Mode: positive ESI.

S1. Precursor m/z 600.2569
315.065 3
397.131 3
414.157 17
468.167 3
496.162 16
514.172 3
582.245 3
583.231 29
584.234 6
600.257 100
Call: Losses from the precursor: NH3 to 583.231, H2O to 582.245. It comes off at 1.2 min.

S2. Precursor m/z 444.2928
129.102 21 C6H13N2O+
148.061 11 C5H10NO4+
171.149 16 C9H19N2O+
199.144 24 C10H19N2O2+
218.114 8 C8H16N3O4+
231.098 25 C9H15N2O5+
239.151 9 C11H19N4O2+
247.129 32 C10H19N2O5+
253.166 8 C12H21N4O2+
444.293 100 C19H38N7O5+ (precursor)
Call: Ion C19H38N7O5+, likely [M+H]+ of C19H37N7O5; structure open. A better scan would help confirm this. It comes off at 1.2 min.

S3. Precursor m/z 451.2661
157.109 11 C6H13N4O+
183.149 4 C10H19N2O+
217.118 6 C9H17N2O4+
225.171 12 C11H21N4O+
253.166 5 C12H21N4O2+
270.193 12 C12H24N5O2+
271.177 6 C12H23N4O3+
288.203 19 C12H26N5O3+
434.241 18 C21H32N5O5+ loss of NH3
451.267 100 C21H35N6O5+ (precursor)
Call: Tentatively Arg-Leu-Tyr, CC(C)CC(NC(=O)C(N)CCCN=C(N)N)C(=O)NC(Cc1ccc(O)cc1)C(=O)O or a related isomer (C21H34N6O5, [M+H]+). Class: Polypeptides. It comes off at 1.3 min.

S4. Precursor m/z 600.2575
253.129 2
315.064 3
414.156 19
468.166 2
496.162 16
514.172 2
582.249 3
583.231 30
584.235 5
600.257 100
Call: Losses from the precursor: NH3 to 583.231. It comes off at 1.3 min.

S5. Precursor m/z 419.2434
157.109 9 C6H13N4O+
159.077 4 C6H11N2O3+
175.119 3 C6H15N4O2+
243.128 4 C10H19N4OS+
288.149 5 C11H22N5O2S+
288.204 7 C12H26N5O3+
289.133 6 C11H21N4O3S+
306.160 18 C11H24N5O3S+
402.217 15 C17H32N5O4S+ loss of NH3
419.244 100 C17H35N6O4S+ (precursor)
Call: Ion C17H35N6O4S+, likely [M+H]+ of C17H34N6O4S; structure open. It comes off at 1.3 min.

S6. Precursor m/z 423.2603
120.081 10 C8H10N+
129.102 100 C6H13N2O+
136.076 25 C8H10NO+
148.061 6 C5H10NO4+
197.165 6 C11H21N2O+
242.187 10 C12H24N3O2+
247.145 5 C14H19N2O2+
249.160 22 C14H21N2O2+
295.166 8 C15H23N2O4+
423.261 20 C21H35N4O5+ (precursor)
Call: Tentatively Lys-Tyr-Leu, CC(C)CC(NC(=O)C(Cc1ccc(O)cc1)NC(=O)C(N)CCCCN)C(=O)O or a related isomer (C21H34N4O5, [M+H]+). It comes off at 1.3 min.

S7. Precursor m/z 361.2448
102.091 7 C5H12NO+
129.102 6 C6H13N2O+
144.102 6 C7H14NO2+
165.103 5 C9H13N2O+
199.181 15 C11H23N2O+
201.124 52 C9H17N2O3+
243.134 100 C11H19N2O4+
244.138 5
361.245 41 C16H33N4O5+ (precursor)
Call: [M+H]+ of C16H32N4O5, probably CC(=O)N(O)CCCCCNC(=O)CCC(=O)N(O)CCCCCN. Class: Fatty Acyls. It comes off at 1.3 min.
Candidates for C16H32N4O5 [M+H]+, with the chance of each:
- 75% CC(=O)N(O)CCCCCNC(=O)CCC(=O)N(O)CCCCCN
- 25% other

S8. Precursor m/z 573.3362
129.102 3 C6H13N2O+
255.109 3 C10H15N4O4+
272.136 4 C10H18N5O4+
460.252 2 C18H34N7O7+
467.262 2 C21H35N6O6+
484.289 4 C21H38N7O6+ loss of C3H7NO2
485.272 2 C21H37N6O7+ loss of C3H8N2O
502.299 5 C21H40N7O7+ loss of C3H5NO
556.310 12 C24H42N7O8+ loss of NH3
573.336 100 C24H45N8O8+ (precursor)
Call: Ion C24H45N8O8+, likely [M+H]+ of C24H44N8O8; structure open. It comes off at 1.3 min.

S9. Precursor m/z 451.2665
157.109 9 C6H13N4O+
183.150 5 C10H19N2O+
217.118 5 C9H17N2O4+
225.171 14 C11H21N4O+
242.198 5 C11H24N5O+
270.193 11 C12H24N5O2+
271.177 6 C12H23N4O3+
288.203 14 C12H26N5O3+
434.240 17 C21H32N5O5+ loss of NH3
451.267 100 C21H35N6O5+ (precursor)
Call: Tentatively Arg-Leu-Tyr, CC(C)CC(NC(=O)C(N)CCCN=C(N)N)C(=O)NC(Cc1ccc(O)cc1)C(=O)O or a related isomer (C21H34N6O5, [M+H]+). Class: Polypeptides. It comes off at 1.4 min.

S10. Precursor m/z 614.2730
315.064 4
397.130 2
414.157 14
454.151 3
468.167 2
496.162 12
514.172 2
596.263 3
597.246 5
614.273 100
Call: Losses from the precursor: NH3 to 597.246, H2O to 596.263. It comes off at 1.4 min.

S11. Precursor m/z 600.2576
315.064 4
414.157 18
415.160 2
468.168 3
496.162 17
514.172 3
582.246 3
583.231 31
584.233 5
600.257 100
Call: Losses from the precursor: NH3 to 583.231. It comes off at 1.4 min.

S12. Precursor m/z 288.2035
112.087 7 C5H10N3+
120.081 15 C8H10N+
129.102 15 C6H13N2O+
157.109 10 C6H13N4O+
175.119 33 C6H15N4O2+
212.151 12 C9H18N5O+ loss of C3H8O2
260.154 26
271.177 19 C12H23N4O3+ loss of NH3
272.136 12
288.203 100 C12H26N5O3+ (precursor)
Call: Ion formula probably C12H26N5O3+. It comes off at 1.4 min.
Candidates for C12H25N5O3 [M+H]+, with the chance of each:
- 13% Arginylleucine, CC(C)CC(NC(=O)C(N)CCCNC(=N)N)C(=O)O
- 12% LR dipeptide, CC(C)CC(N)C(=O)NC(CCCN=C(N)N)C(=O)O
- 75% other

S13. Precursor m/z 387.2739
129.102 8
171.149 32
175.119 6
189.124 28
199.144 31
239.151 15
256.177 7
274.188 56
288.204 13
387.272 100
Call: Small ions: 171.149 C9H19N2O+, 129.102 C6H13N2O+. It comes off at 1.4 min.

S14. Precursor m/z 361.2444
102.091 7 C5H12NO+
129.102 10 C6H13N2O+
144.102 7 C7H14NO2+
159.028 11
165.103 5 C9H13N2O+
199.181 15 C11H23N2O+
201.124 56 C9H17N2O3+
243.134 100 C11H19N2O4+
244.138 7
361.245 44 C16H33N4O5+ (precursor)
Call: [M+H]+ of C16H32N4O5, probably CC(=O)N(O)CCCCCNC(=O)CCC(=O)N(O)CCCCCN. Class: Fatty Acyls. It comes off at 1.4 min.
Candidates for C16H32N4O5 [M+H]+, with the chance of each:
- 74% CC(=O)N(O)CCCCCNC(=O)CCC(=O)N(O)CCCCCN
- 26% other

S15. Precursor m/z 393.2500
120.081 31 C8H10N+
129.102 100 C6H13N2O+
148.061 6 C5H10NO4+
183.149 10 C10H19N2O+
219.150 57 C13H19N2O+
228.171 15 C11H22N3O2+
247.144 8 C14H19N2O2+
265.155 6 C14H21N2O3+
295.129 6
393.250 20 C20H33N4O4+ (precursor)
Call: Tentatively Lys-Val-Phe, CC(C)C(NC(=O)C(N)CCCCN)C(=O)NC(Cc1ccccc1)C(=O)O or a related isomer (C20H32N4O4, [M+H]+). Class: Polypeptides. It comes off at 1.4 min.
Candidates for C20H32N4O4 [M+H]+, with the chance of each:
- 23% Lys-Val-Phe, CC(C)C(NC(=O)C(N)CCCCN)C(=O)NC(Cc1ccccc1)C(=O)O
- 77% other

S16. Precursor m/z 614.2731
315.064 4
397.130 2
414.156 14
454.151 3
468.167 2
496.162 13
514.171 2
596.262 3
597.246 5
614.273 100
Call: Formula candidates: C31H40N3O10+ 0.13. Losses from the precursor: NH3 to 597.246, H2O to 596.262. It comes off at 1.5 min.

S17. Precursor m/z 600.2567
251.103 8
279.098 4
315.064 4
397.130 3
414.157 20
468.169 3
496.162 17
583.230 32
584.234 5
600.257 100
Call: Formula candidates: C25H43N3NaO10S+ 0.15. Losses from the precursor: NH3 to 583.230. It comes off at 1.5 min.

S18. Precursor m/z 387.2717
129.102 5 C6H13N2O+
175.119 6 C6H15N4O2+
229.155 5 C11H21N2O3+
239.151 15 C11H19N4O2+
256.177 8 C11H22N5O2+
271.177 5 C12H23N4O3+
274.188 58 C11H24N5O3+
288.204 5 C12H26N5O3+ loss of C5H9NO
370.246 4 C17H32N5O4+ loss of NH3
387.272 100 C17H35N6O4+ (precursor)
Call: Ion C17H35N6O4+, likely [M+H]+ of C17H34N6O4; structure open. Class: Polypeptides. A better scan would help confirm this. It comes off at 1.5 min.

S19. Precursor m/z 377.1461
129.102 8 C6H13N2O+
132.081 65 C9H10N+
187.087 56 C11H11N2O+
198.103 5 C12H12N3+
199.087 11 C12H11N2O+
216.113 100 C12H14N3O+
217.117 7
226.098 5 C13H12N3O+
244.108 52 C13H14N3O2+
245.112 4
Call: Tentatively NCC(=O)NC(Cc1c[nH]c2ccccc12)C(=O)NC(CC(=O)O)C(=O)O or a related isomer (C17H20N4O6, [M+H]+). Class: Carboxylic acids and derivatives. It comes off at 1.5 min.
Candidates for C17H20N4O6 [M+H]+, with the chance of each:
- 67% NCC(=O)NC(Cc1c[nH]c2ccccc12)C(=O)NC(CC(=O)O)C(=O)O
- 33% other

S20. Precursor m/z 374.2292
129.102 37 C6H13N2O+
130.106 5
148.061 10 C5H10NO4+
197.165 4 C11H21N2O+
199.181 100 C11H23N2O+
200.184 6
203.139 5 C9H19N2O3+
227.176 21 C12H23N2O2+
242.187 5 C12H24N3O2+
261.145 14 C11H21N2O5+
Call: Tentatively Leu-Ile-Glu, CCC(C)C(NC(=O)C(N)CC(C)C)C(=O)NC(CCC(=O)O)C(=O)O or a related isomer (C17H31N3O6, [M+H]+). It comes off at 1.5 min.
Candidates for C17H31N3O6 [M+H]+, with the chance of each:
- 15% Leu-Leu-Glu, CC(C)CC(N)C(=O)NC(CC(C)C)C(=O)NC(CCC(=O)O)C(=O)O
- 6% Ile-Ile-Glu, CCC(C)C(N)C(=O)NC(C(=O)NC(CCC(=O)O)C(=O)O)C(C)CC
- 4% Ile-Leu-Glu, CCC(C)C(N)C(=O)NC(CC(C)C)C(=O)NC(CCC(=O)O)C(=O)O
- 3% Leu-Ile-Glu, CCC(C)C(NC(=O)C(N)CC(C)C)C(=O)NC(CCC(=O)O)C(=O)O
- 72% other

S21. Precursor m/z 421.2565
132.081 11 C9H10N+
157.109 10 C6H13N4O+
187.087 16 C11H11N2O+
211.156 12 C10H19N4O+
246.124 22 C13H16N3O2+
256.177 11 C11H22N5O2+
274.119 11 C14H16N3O3+
274.188 15 C11H24N5O3+
404.230 15 C20H30N5O4+ loss of NH3
421.257 100 C20H33N6O4+ (precursor)
Call: Tentatively Arg-Val-Phe, CC(C)C(NC(=O)C(N)CCCN=C(N)N)C(=O)NC(Cc1ccccc1)C(=O)O or a related isomer (C20H32N6O4, [M+H]+). Class: Polypeptides. It comes off at 1.5 min.
Candidates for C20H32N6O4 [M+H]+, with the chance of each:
- 29% Arg-Val-Phe, CC(C)C(NC(=O)C(N)CCCN=C(N)N)C(=O)NC(Cc1ccccc1)C(=O)O
- 71% other

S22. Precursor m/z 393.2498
120.081 25 C8H10N+
129.102 100 C6H13N2O+
183.150 10 C10H19N2O+
211.144 5 C11H19N2O2+
219.150 44 C13H19N2O+
228.171 14 C11H22N3O2+
247.129 5
247.145 9 C14H19N2O2+
265.155 6 C14H21N2O3+
393.250 17 C20H33N4O4+ (precursor)
Call: Tentatively Lys-Val-Phe, CC(C)C(NC(=O)C(N)CCCCN)C(=O)NC(Cc1ccccc1)C(=O)O or a related isomer (C20H32N4O4, [M+H]+). Class: Polypeptides. It comes off at 1.5 min.
Candidates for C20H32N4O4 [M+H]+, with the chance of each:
- 23% Lys-Val-Phe, CC(C)C(NC(=O)C(N)CCCCN)C(=O)NC(Cc1ccccc1)C(=O)O
- 77% other

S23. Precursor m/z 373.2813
129.102 100 C6H13N2O+
143.118 4 C7H15N2O+
197.165 12 C11H21N2O+
199.181 39 C11H23N2O+
203.139 6 C9H19N2O3+
227.176 8 C12H23N2O2+
229.155 9 C11H21N2O3+
242.187 13 C12H24N3O2+
245.186 6 C12H25N2O3+
373.281 24 C18H37N4O4+ (precursor)
Call: Tentatively Leu-Lys-Leu, CC(C)CC(N)C(=O)NC(CCCCN)C(=O)NC(CC(C)C)C(=O)O or a related isomer (C18H36N4O4, [M+H]+). It comes off at 1.5 min.

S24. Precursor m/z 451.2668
120.081 14 C8H10N+
129.102 8 C6H13N2O+
157.109 11 C6H13N4O+
186.124 8 C8H16N3O2+
219.150 23 C13H19N2O+
247.144 8 C14H19N2O2+
275.151 7 C14H19N4O2+
338.183 17 C15H24N5O4+
434.241 16 C21H32N5O5+ loss of NH3
451.267 100 C21H35N6O5+ (precursor)
Call: Tentatively Arg-Tyr-Ile, CCC(C)C(NC(=O)C(Cc1ccc(O)cc1)NC(=O)C(N)CCCN=C(N)N)C(=O)O or a related isomer (C21H34N6O5, [M+H]+). Class: Polypeptides. It comes off at 1.5 min.

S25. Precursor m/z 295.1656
120.081 49 C8H10N+
129.102 20 C6H13N2O+
130.050 5 C5H8NO3+
136.076 5 C8H10NO+
161.107 5 C10H13N2+
166.087 39 C9H12NO2+
186.092 4 C12H12NO+
232.097 4 C13H14NO3+ loss of C2H9NO
278.103 5
295.166 100 C15H23N2O4+ (precursor)
Call: Ion C15H23N2O4+, likely [M+H]+ of C15H22N2O4; structure open. Class: Carboxylic acids and derivatives. It comes off at 1.5 min.

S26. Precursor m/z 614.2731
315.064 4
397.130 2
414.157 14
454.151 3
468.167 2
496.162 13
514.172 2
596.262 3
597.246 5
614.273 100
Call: Losses from the precursor: NH3 to 597.246, H2O to 596.262. It comes off at 1.5 min.

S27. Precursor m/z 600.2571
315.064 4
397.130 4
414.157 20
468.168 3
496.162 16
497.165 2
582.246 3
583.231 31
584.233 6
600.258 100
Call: Losses from the precursor: NH3 to 583.231, H2O to 582.246. It comes off at 1.5 min.

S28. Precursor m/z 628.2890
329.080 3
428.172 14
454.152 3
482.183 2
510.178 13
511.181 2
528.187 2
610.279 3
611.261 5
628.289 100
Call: Losses from the precursor: H2O to 610.279. It comes off at 1.6 min.

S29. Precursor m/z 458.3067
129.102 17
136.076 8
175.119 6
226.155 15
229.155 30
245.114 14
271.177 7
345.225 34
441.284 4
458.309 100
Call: Small ions: 136.076 C8H10NO+, 129.102 C6H13N2O+. It comes off at 1.6 min.

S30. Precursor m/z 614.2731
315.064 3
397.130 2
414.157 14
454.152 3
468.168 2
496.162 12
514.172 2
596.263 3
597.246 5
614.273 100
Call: Losses from the precursor: NH3 to 597.246, H2O to 596.263. It comes off at 1.6 min.

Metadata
Organism or sample type: Streptomyces sp.
Acquired on: Q Exactive
Preparation in this study: Strains grown 14 days at 28 C on solid ISP-2 in 96-deep-well plates, extracted with methanol by sonication, dried, redissolved in 50% methanol. Kinetex C18 UHPLC, Q Exactive, positive mode DDA.
Study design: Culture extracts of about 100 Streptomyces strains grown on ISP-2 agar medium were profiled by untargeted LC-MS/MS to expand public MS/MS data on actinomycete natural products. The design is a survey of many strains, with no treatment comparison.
Sample metadata: medium: ISP-2 agar; method: C18 reversed phase, positive mode DDA, Q Exactive; time: 14 days; extract: methanol; material: culture extract
Title: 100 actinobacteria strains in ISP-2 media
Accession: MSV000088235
